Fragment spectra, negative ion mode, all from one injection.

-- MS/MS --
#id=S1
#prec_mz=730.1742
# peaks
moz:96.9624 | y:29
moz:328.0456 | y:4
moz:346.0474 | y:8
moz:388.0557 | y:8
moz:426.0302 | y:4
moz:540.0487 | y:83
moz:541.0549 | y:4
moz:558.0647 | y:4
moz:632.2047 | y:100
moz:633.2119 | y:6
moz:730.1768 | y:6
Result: Ranked ion formulas (unconfirmed): C23H42NO21P2-, score 0.38. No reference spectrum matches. RT = 7.3 min

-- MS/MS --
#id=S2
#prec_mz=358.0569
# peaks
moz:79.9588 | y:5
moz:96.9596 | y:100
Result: No confident formula. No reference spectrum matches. RT = 7.3 min

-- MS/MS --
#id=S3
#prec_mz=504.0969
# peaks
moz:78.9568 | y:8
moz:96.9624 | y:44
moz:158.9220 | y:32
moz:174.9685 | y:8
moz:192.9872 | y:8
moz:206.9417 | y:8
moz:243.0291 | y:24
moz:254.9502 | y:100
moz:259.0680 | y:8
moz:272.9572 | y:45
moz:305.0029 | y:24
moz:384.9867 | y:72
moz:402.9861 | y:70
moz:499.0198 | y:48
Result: Reads as inorganic or metal-containing ion. RT = 7.3 min

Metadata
Species: Homo sapiens
Mass spectrometer: ABI Sciex 6600 TripleTOF
Genotype: circLARP2 knockout
Material: Cultured cells
Strain: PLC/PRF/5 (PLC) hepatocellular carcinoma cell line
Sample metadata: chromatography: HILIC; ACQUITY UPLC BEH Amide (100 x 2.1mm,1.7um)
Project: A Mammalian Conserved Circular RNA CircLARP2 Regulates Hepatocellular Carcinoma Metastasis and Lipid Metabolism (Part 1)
